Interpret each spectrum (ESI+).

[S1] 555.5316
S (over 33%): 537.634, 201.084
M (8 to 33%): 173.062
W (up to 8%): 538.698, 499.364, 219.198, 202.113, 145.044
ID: Ion formula probably C35H71O4+. This scan alone may not settle the call. Observed at 3809 s.

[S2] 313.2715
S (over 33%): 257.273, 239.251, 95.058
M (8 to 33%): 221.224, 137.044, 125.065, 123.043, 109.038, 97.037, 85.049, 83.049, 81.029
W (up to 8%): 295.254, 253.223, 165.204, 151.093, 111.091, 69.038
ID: Ion formula probably C19H37O3+. This scan alone may not settle the call. Some main peaks are unassigned, so the spectrum may be mixed. Observed at 3812 s.

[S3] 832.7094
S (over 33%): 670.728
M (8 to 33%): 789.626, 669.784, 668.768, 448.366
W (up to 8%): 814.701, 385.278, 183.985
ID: Ion formula probably C48H96NO9+. What was isolated is the M+2 isotope of that ion. Observed at 3813 s.

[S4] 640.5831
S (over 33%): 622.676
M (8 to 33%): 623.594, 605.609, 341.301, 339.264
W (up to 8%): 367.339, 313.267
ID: Reads as inorganic or metal-containing ion. Observed at 3813 s.

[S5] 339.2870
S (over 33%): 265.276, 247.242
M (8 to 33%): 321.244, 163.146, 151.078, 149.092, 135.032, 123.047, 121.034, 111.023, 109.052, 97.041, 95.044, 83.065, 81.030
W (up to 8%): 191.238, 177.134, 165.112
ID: Ion formula probably C21H39O3+. Some main peaks are unassigned, so the spectrum may be mixed. Observed at 3826 s.

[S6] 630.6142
S (over 33%): 264.268 [C18H34N+]
M (8 to 33%): 282.279 [C18H36NO+], 252.268 [C17H34N+]
ID: A weak lead: Cer 42:2;O2, C42H81NO3, [M+H-H2O]+. Observed at 3830 s.

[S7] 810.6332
S (over 33%): 337.273 [C21H37O3+], 184.073 [C5H15NO4P+]
M (8 to 33%): 627.524, 474.370 [C26H53NO4P+], 419.351 [C27H47O3+], 376.393 [C26H50N+], 339.289 [C21H39O3+], 264.268 [C18H34N+], 146.982, 95.085 [C7H11+]
W (up to 8%): 751.562 [C44H80O7P+ (loss of C3H9N)], 605.538, 421.366 [C27H49O3+], 393.336 [C25H45O3+], 365.304 [C23H41O3+], 362.276, 121.101 [C9H13+], 109.101 [C8H13+]
ID: Ion formula probably C47H89NO7P+. Observed at 3831 s.

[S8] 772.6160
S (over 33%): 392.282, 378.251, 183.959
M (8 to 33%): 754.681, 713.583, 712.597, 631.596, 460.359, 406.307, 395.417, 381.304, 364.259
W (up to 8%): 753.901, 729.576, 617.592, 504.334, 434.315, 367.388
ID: Ion formula probably C44H87NO7P+. Observed at 3836 s.

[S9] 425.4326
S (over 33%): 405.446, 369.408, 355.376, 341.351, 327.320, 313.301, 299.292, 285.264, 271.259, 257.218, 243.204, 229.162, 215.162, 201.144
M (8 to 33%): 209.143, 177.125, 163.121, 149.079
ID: Ion formula probably C28H57O2+. Some main peaks are unassigned, so the spectrum may be mixed. Observed at 3839 s.

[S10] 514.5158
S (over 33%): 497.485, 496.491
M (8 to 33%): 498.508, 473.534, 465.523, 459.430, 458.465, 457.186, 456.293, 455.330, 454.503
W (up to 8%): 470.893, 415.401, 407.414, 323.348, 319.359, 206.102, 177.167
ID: Ion formula probably C32H68NO3+. Observed at 3841 s.

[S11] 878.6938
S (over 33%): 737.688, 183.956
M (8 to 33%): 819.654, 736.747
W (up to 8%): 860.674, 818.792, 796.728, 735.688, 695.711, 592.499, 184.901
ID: Ion formula probably C52H97NO7P+. Another ion of the same compound would help confirm this. Observed at 3843 s.

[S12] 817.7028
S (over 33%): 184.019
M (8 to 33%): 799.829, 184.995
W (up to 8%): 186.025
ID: Ion formula probably C47H96N2O6P+. What was isolated is the M+2 isotope of that ion. Observed at 3848 s.

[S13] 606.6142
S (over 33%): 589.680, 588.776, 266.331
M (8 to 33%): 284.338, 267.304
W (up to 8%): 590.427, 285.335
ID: Composition C40H80NO2+; not identified further. This scan alone may not settle the call. Some main peaks are unassigned, so the spectrum may be mixed. Observed at 3856 s.

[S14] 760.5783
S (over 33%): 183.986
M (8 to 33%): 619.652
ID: Ion formula probably C42H83NO8P+. This scan alone may not settle the call. Observed at 3857 s.

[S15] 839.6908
S (over 33%): 656.630, 146.982 [C2H5NaO4P+]
M (8 to 33%): 780.622 [C44H88NNaO6P+ (loss of C3H9N)], 657.633, 634.648 [C42H84NO2+], 184.073
W (up to 8%): 781.627, 635.652
ID: Likely formula C47H97N2O6P ([M+Na]+, ion C47H97N2NaO6P+). Class: Sphingolipids. Observed at 3860 s.

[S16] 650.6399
S (over 33%): 632.632 [C42H82NO2+ (loss of H2O)], 268.299 [C18H38N+]
M (8 to 33%): 284.294 [C18H38NO+], 266.284 [C18H36N+]
W (up to 8%): 614.622 [C42H80NO+ (loss of 2 H2O)], 302.305 [C18H40NO2+]
ID: A weak lead: Cer 42:1;O2, C42H83NO3, [M+H]+. Observed at 3877 s.

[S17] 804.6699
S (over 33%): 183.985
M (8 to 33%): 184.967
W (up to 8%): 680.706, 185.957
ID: Ion formula probably C46H93NO7P+. What was isolated is the M+2 isotope of that ion. Observed at 3880 s.

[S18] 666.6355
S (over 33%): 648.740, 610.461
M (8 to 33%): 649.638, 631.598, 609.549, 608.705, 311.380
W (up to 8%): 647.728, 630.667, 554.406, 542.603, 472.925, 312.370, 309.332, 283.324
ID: Ion formula probably C42H84NO4+. Some main peaks are unassigned, so the spectrum may be mixed. Observed at 3888 s.

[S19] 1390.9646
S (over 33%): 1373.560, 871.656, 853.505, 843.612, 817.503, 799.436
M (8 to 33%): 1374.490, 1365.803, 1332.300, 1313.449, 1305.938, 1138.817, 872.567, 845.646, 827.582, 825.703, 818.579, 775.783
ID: Ion formula probably C75H142NO17P2+. Some main peaks are unassigned, so the spectrum may be mixed. Observed at 3895 s.

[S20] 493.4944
S (over 33%): 493.498 [C33H65O2+ (precursor)]
M (8 to 33%): 439.450 [C29H59O2+ (loss of C4H6)]
W (up to 8%): 440.454, 421.440 [C29H57O+ (loss of C4H8O)], 419.424 [C29H55O+ (loss of C4H10O)], 403.429, 167.143 [C11H19O+], 153.127 [C10H17O+], 149.132 [C11H17+], 139.112 [C9H15O+], 137.132 [C10H17+], 135.117, 125.132 [C9H17+], 123.117 [C9H15+], 111.116 [C8H15+], 109.101 [C8H13+], 97.101 [C7H13+], 95.085 [C7H11+]
ID: Ion formula probably C33H65O2+. Observed at 3901 s.

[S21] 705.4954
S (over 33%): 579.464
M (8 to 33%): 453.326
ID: Ion formula probably C45H70O4P+. This scan alone may not settle the call. Observed at 3903 s.

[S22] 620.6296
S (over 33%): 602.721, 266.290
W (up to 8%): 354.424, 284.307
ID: Composition C41H82NO2+; not identified further. This scan alone may not settle the call. Some main peaks are unassigned, so the spectrum may be mixed. Observed at 3910 s.

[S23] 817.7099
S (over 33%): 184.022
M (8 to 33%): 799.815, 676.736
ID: Ion formula probably C47H98N2O6P+. This scan alone may not settle the call. Observed at 3913 s.

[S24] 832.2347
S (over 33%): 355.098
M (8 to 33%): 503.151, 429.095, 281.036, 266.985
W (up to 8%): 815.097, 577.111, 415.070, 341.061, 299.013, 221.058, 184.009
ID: Reads as siloxane background ion. This scan alone may not settle the call. Observed at 3914 s.

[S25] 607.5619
S (over 33%): 607.564 [C39H75O4+ (precursor)]
M (8 to 33%): 267.268 [C18H35O+], 123.116 [C9H15+], 111.116 [C8H15+], 109.101 [C8H13+], 97.101 [C7H13+], 95.085 [C7H11+]
W (up to 8%): 495.264, 268.271, 249.257 [C18H33+], 193.194, 179.179 [C13H23+], 165.163 [C12H21+], 151.148 [C11H19+], 137.132 [C10H17+], 125.132 [C9H17+], 96.088
ID: Composition C39H75O4+; not identified further. Class: Glycerolipids. Observed at 3917 s.

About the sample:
Organism or sample type: Homo sapiens
MS platform: LTQ Orbitrap Velos
Treatment: mock infection
Time: 18 hours
Method: lipidomics, positive mode
Material: Calu-3 2B4 cells
Title: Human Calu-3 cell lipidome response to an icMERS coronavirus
